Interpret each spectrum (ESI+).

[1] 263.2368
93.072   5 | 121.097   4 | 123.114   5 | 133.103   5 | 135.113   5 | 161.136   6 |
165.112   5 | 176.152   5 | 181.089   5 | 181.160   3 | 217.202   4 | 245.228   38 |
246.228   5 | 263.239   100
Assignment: Likely formula C18H30O ([M+H]+, ion C18H31O+). RT = 7.5 min

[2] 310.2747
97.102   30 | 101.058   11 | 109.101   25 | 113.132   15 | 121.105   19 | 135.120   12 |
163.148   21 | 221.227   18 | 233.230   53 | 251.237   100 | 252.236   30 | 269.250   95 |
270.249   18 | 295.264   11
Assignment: Ion formula probably C19H36NO2+. RT = 7.5 min

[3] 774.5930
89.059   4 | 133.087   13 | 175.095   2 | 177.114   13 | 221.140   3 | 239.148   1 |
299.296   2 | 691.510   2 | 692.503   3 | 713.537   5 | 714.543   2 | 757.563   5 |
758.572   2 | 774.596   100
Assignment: Ion formula probably C39H84NO13+. RT = 7.6 min.
Annotated peaks: 774.596 C39H84NO13+ precursor | 757.563 C39H81O13+ loss of NH3 | 713.537 C37H77O12+ loss of C2H7NO | 299.296 C19H39O2+ | 239.148 C10H23O6+ | 175.095 C8H15O4+ | 133.087 C6H13O3+ | 89.059 C4H9O2+

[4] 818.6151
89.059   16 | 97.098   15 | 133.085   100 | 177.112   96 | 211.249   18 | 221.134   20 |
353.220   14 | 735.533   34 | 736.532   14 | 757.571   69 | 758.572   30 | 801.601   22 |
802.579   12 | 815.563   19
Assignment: Small ions: 89.059 C4H9O2+. RT = 7.6 min

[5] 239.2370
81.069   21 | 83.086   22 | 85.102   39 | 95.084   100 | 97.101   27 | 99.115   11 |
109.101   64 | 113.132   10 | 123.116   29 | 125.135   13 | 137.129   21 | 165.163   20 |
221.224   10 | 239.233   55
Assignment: Formula candidates: C16H31O+ (75% of fragment height). Under C16H31O+: fragments: 221.224 C16H29+, 165.163 C12H21+, 123.116 C9H15+, 113.132 C8H17+, 109.101 C8H13+, 99.115 C7H15+, 97.101 C7H13+, 95.084 C7H11+, 85.102 C6H13+, 83.086 C6H11+, 81.069 C6H9+. RT = 7.6 min

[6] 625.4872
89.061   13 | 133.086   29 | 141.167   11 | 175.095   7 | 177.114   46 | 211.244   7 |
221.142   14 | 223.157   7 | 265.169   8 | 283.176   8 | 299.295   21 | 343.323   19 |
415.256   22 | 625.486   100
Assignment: Ion formula probably C33H69O10+. A better scan would help confirm this. RT = 7.7 min

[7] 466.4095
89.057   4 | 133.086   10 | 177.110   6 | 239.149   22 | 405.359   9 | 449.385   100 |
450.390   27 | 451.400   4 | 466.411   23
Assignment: Tentatively CCCCCCCCCCCCCCCOCCOCCOCCOCCOCCO or a related isomer (C25H52O6, [M+NH4]+). Class: Organooxygen compounds. RT = 7.7 min.
Annotated peaks: 466.411 C25H56NO6+ precursor | 449.385 C25H53O6+ loss of NH3 | 405.359 C23H49O5+ loss of C2H7NO | 239.149 C10H23O6+
Candidates for C25H52O6 [M+NH4]+, with the chance of each: CCCCCCCCCCCCCCCOCCOCCOCCOCCOCCO: 0.58 | something else: 0.42

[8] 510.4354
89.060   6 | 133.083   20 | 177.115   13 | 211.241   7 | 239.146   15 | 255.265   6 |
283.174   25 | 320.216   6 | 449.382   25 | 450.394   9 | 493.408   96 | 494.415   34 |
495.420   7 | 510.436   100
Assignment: Tentatively CCCCCCCCCCCCCCCOCCOCCOCCOCCOCCOCCO or a related isomer (C27H56O7, [M+NH4]+). Class: Organooxygen compounds. RT = 7.7 min.
Annotated peaks: 510.436 C27H60NO7+ precursor | 493.408 C27H57O7+ loss of NH3 | 449.382 C25H53O6+ loss of C2H7NO | 283.174 C12H27O7+ | 211.241 C15H31+
Candidates for C27H56O7 [M+NH4]+, with the chance of each: CCCCCCCCCCCCCCCOCCOCCOCCOCCOCCOCCO: 0.59 | something else: 0.41

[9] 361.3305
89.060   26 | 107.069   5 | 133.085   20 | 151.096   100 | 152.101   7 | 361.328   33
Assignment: Tentatively 2-[2-(2-pentadecoxyethoxy)ethoxy]ethanol, CCCCCCCCCCCCCCCOCCOCCOCCO or a related isomer (C21H44O4, [M+H]+). Class: Organooxygen compounds. RT = 7.7 min.
Annotated peaks: 361.328 C21H45O4+ precursor | 151.096 C6H15O4+ | 107.069 C4H11O3+
Candidates for C21H44O4 [M+H]+, with the chance of each: 2-[2-(2-pentadecoxyethoxy)ethoxy]ethanol, CCCCCCCCCCCCCCCOCCOCCOCCO: 0.68 | something else: 0.32

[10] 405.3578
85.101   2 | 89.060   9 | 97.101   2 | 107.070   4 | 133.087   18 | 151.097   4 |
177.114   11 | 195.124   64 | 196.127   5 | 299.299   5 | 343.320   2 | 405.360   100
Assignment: The ion is C23H49O5+. A better scan would help confirm this. RT = 7.8 min

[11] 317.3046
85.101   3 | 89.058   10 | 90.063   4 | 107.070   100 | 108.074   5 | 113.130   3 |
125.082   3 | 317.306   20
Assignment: Likely formula C19H40O3 ([M+H]+, ion C19H41O3+). A better scan would help confirm this. RT = 7.8 min.
Annotated peaks: 317.306 C19H41O3+ precursor | 107.070 C4H11O3+
Candidates for C19H40O3 [M+H]+, with the chance of each: 2-(2-pentadecoxyethoxy)ethanol, CCCCCCCCCCCCCCCOCCOCCO: 0.24 | 2-[2-(3,7,11-trimethyldodecoxy)ethoxy]ethanol, CC(C)CCCC(C)CCCC(C)CCOCCOCCO: 0.06 | CC(C)CCCCCCCCCCCCOCCOCCO (in silico): 0.03 | something else: 0.67

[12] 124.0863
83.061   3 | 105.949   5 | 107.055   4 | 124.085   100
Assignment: Ion formula probably C6H10N3+. RT = 7.9 min

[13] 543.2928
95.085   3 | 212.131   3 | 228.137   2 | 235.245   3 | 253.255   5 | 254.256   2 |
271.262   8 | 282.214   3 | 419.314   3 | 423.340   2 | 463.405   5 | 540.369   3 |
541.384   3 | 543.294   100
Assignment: Unknown. RT = 7.9 min

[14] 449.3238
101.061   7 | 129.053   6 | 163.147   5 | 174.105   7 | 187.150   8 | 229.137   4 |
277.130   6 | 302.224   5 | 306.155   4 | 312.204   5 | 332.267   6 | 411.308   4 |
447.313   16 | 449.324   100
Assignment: Ion formula probably C27H45O5+. A better scan would help confirm this. RT = 7.9 min

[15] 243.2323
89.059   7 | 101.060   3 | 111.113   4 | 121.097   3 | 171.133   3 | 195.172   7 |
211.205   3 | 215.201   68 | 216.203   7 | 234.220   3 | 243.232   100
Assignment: Tentatively the lipid FA 13:0 ethyl ester (C15H30O2, [M+H]+). RT = 7.9 min.
Annotated peaks: 243.232 C15H31O2+ precursor | 215.201 C13H27O2+ loss of C2H4 | 211.205 C14H27O+ loss of CH4O | 101.060 C5H9O2+

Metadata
Species: Homo sapiens
MS platform: maXis
Preparation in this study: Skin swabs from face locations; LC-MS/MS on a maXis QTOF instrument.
Sample metadata: time: day 14, 24 hours after use; material: facial skin swab; treatment: Colgate facial cleanser
Data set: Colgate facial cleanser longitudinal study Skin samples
Keywords: Facial cleanser, skin, temporal
Repository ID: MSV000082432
